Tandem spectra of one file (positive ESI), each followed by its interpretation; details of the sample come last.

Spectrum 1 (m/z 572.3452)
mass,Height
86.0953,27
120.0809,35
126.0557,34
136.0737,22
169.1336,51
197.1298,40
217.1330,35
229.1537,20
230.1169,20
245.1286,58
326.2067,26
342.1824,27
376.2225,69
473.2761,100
Tentatively CC(C)CC(NC(=O)C(Cc1ccccc1)NC(=O)C1CCCN1C(=O)C1CCCN1C(=O)C(N)C(C)C)C(=O)O or a related isomer (C30H45N5O6, [M+H]+). Class: Polypeptides. Eluted at 2.9 min.
Candidates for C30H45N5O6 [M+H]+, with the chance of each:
CC(C)CC(NC(=O)C(Cc1ccccc1)NC(=O)C1CCCN1C(=O)C1CCCN1C(=O)C(N)C(C)C)C(=O)O (0.51)
CCC(C)C(NC(=O)C(Cc1ccccc1)NC(=O)C1CCCN1C(=O)C1CCCN1C(=O)C(N)C(C)C)C(=O)O (in silico) (0.05)
not listed (0.44)

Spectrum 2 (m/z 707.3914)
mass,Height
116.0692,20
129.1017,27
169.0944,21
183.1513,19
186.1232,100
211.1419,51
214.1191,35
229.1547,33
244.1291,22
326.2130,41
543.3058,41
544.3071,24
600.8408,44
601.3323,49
No confident formula. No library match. Eluted at 3.0 min.

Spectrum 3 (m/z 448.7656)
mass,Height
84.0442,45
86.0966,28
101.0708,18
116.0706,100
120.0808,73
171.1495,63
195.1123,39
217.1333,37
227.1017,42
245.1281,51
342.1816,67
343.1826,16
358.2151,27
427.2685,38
Small ions: 171.1495 C9H19N2O+, 120.0808 C8H10N+, 116.0706 C5H10NO2+, 86.0966 C5H12N+, 84.0442 C4H6NO+. Often a marker: 120.0808 (phenylalanine immonium), 86.0966 (leucine or isoleucine immonium), 84.0442 (glutamate or glutamine fragment); isomers are possible. No confident formula. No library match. Eluted at 3.0 min.

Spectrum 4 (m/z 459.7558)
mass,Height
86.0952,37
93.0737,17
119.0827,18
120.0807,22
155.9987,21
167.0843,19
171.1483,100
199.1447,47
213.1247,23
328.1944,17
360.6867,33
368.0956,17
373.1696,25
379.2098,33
Small ions: 120.0807 C8H10N+. Often a marker: 120.0807 (phenylalanine immonium); isomers are possible. No confident formula. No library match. Eluted at 3.0 min.

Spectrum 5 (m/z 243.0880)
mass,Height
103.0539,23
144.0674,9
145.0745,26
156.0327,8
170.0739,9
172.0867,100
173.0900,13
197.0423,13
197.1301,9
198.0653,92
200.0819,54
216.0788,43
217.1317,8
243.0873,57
Mass differences fit HNCO to 200.0819, CH3NO to 198.0653. Likely lumichrome, Cc1cc2nc3[nH]c(=O)[nH]c(=O)c3nc2cc1C (C12H10N4O2, [M+H]+). Class: Pteridines and derivatives. This scan alone may not settle the call. Eluted at 3.0 min.
Candidates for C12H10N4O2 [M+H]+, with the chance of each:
lumichrome, Cc1cc2nc3[nH]c(=O)[nH]c(=O)c3nc2cc1C (0.83)
not listed (0.17)

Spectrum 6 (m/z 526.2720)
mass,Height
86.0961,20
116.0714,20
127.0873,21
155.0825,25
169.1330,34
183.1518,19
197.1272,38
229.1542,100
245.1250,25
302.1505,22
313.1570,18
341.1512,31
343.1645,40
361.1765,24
Small ions: 127.0873 C6H11N2O+, 116.0714 C5H10NO2+, 86.0961 C5H12N+. Often a marker: 86.0961 (leucine or isoleucine immonium); isomers are possible. No confident formula. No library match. Eluted at 3.0 min.

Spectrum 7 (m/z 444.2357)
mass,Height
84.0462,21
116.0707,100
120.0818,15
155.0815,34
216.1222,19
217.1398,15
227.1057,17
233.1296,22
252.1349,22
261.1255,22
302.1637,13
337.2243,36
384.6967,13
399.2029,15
Small ions: 116.0707 C5H10NO2+. No confident formula. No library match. Eluted at 3.0 min.

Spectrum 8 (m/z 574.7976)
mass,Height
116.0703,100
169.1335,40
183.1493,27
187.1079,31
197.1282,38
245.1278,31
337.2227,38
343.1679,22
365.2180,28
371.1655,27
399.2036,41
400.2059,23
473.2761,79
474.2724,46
Small ions: 116.0703 C5H10NO2+. No confident formula. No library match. Eluted at 3.0 min.

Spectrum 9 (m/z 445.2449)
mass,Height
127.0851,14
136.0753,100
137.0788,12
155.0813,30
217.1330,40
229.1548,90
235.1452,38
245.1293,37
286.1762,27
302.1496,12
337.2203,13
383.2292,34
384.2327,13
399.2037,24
Mass differences fit C2H6O to 399.2037. No confident formula. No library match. Eluted at 3.1 min.

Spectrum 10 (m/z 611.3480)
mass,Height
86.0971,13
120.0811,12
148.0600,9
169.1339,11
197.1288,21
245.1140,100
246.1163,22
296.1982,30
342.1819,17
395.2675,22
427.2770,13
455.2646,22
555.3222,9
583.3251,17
Small ions: 169.1339 C9H17N2O+, 120.0811 C8H10N+, 86.0971 C5H12N+. No confident formula. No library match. Eluted at 3.2 min.

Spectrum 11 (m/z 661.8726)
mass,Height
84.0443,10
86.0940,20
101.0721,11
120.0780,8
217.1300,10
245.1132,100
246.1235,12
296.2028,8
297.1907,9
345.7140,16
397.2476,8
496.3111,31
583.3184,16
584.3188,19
Small ions: 84.0443 C4H6NO+. No confident formula. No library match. Eluted at 3.2 min.

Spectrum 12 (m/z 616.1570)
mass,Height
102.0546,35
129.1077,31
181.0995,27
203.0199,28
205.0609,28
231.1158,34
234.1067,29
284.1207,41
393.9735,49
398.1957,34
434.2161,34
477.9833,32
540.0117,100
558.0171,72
Small ions: 102.0546 C4H8NO2+. No confident formula. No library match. Eluted at 3.3 min.

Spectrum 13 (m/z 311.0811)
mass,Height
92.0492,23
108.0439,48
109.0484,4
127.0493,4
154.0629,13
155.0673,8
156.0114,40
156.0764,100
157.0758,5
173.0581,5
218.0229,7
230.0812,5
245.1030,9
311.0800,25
Likely Sulfadimethoxine, COc1cc(NS(=O)(=O)c2ccc(N)cc2)nc(OC)n1 (C12H14N4O4S, [M+H]+). Class: Benzene and substituted derivatives. Eluted at 3.4 min.
Candidates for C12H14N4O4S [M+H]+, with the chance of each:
Sulfadimethoxine, COc1cc(NS(=O)(=O)c2ccc(N)cc2)nc(OC)n1 (0.78)
sulphamoprine, COc1cc(OC)nc(NS(=O)(=O)c2ccc(N)cc2)n1 (0.09)
Sulfadoxine, COc1ncnc(NS(=O)(=O)c2ccc(N)cc2)c1OC (0.05)
not listed (0.08)

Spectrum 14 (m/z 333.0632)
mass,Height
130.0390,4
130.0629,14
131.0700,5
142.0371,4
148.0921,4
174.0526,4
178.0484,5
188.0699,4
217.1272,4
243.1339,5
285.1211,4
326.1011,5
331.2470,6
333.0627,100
Small ions: 130.0390 C7H4N3+. No confident formula. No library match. Eluted at 3.4 min.

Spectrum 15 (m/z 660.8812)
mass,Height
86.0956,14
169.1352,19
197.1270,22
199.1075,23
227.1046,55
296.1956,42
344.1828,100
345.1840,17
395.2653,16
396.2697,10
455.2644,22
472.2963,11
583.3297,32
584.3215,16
Small ions: 86.0956 C5H12N+. No confident formula. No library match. Eluted at 3.4 min.

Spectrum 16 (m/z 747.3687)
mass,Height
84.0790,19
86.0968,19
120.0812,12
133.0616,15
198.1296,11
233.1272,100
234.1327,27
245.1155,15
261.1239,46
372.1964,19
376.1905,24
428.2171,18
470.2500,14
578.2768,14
Ion C39H51N6O9+, likely [M+H]+ of C39H50N6O9; structure open. This scan alone may not settle the call. Eluted at 3.5 min.

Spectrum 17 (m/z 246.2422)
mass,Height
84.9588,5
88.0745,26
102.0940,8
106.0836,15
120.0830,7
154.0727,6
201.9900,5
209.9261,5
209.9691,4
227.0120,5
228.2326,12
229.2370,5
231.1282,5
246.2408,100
Mass differences fit H2O to 228.2326. No confident formula. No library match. Eluted at 3.6 min.

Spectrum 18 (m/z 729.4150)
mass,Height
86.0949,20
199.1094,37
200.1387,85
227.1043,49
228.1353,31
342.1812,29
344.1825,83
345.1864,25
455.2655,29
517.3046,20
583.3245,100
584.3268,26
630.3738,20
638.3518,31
Mass differences fit C3H9NO2 to 638.3518. No confident formula. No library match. Eluted at 3.7 min.

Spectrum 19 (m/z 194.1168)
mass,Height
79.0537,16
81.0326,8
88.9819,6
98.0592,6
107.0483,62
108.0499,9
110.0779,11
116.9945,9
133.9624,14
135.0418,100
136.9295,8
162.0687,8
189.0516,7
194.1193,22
Ion formula probably C11H16NO2+. This scan alone may not settle the call. Much of the strong signal is not assigned to this ion. Eluted at 3.8 min.

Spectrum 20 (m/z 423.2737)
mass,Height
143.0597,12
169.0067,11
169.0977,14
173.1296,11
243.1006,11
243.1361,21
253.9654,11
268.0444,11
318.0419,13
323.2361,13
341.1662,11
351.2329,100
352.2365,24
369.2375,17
Ion C24H39O6+, likely [M+H]+ of C24H38O6; structure open. Eluted at 4.0 min.

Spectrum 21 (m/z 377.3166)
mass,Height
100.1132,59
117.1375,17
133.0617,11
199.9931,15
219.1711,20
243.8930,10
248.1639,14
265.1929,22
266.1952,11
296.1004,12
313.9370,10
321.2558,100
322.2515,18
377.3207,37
The ion is C23H41N2O2+. This scan alone may not settle the call. Eluted at 4.1 min.

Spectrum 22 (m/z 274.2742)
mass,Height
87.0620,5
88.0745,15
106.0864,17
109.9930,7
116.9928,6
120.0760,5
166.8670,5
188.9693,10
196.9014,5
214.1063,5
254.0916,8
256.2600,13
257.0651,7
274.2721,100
Small ions: 106.0864 C4H12NO2+. No confident formula. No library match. Eluted at 4.4 min.

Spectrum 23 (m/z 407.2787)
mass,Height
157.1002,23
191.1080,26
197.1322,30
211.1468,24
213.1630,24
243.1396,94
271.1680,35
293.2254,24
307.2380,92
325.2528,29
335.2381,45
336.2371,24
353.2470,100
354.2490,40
Mass differences fit 3 H2O to 353.2470. The ion is C24H39O5+. This scan alone may not settle the call. Much of the strong signal is not assigned to this ion. Eluted at 4.5 min.

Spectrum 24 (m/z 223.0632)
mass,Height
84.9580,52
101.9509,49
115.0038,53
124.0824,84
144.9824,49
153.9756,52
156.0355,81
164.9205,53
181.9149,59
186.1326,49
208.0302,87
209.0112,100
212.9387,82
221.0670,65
Ion formula probably C9H19S3+. This scan alone may not settle the call. Much of the strong signal is not assigned to this ion. Eluted at 4.5 min.

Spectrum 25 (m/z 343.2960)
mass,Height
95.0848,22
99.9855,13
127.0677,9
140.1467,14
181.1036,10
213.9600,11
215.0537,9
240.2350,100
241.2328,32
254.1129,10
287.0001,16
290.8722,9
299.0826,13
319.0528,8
Ion formula probably C19H39N2O3+. Much of the strong signal is not assigned to this ion. Eluted at 4.6 min.

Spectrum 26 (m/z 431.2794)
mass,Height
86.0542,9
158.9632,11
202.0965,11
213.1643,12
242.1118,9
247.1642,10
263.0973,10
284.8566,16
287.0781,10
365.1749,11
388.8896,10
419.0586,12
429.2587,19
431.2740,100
Ion formula probably C24H40NaO5+. This scan alone may not settle the call. Eluted at 4.8 min.

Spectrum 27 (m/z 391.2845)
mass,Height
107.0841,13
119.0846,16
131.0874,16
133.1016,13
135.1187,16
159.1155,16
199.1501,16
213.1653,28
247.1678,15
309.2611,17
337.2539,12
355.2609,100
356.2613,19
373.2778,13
Mass differences fit 3 H2O to 337.2539. The ion is C24H39O4+. This scan alone may not settle the call. Eluted at 4.8 min.

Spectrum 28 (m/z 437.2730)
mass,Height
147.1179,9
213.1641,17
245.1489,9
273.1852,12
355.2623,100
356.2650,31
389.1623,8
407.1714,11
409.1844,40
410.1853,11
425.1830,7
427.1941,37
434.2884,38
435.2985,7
Ion formula probably C25H41O4S+. This scan alone may not settle the call. Much of the strong signal is not assigned to this ion. Eluted at 4.9 min.

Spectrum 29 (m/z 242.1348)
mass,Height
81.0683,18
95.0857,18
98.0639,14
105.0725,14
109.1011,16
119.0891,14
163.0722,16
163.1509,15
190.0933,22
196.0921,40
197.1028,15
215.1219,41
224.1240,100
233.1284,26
Mass differences fit H2O to 224.1240, C2H6O to 196.0921. No confident formula. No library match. Eluted at 4.9 min.

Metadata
Source given for the study: multiple bacteria species
MS platform: maXis
Preparation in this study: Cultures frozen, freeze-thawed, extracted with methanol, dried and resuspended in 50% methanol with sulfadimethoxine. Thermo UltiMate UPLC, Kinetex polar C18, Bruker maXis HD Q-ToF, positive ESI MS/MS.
Extract: methanol
Material: bacterial culture
Medium: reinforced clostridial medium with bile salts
Time: 72 h anaerobic incubation
Method: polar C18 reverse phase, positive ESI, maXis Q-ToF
Strain: Stomatobaculum longum ACC2
Study: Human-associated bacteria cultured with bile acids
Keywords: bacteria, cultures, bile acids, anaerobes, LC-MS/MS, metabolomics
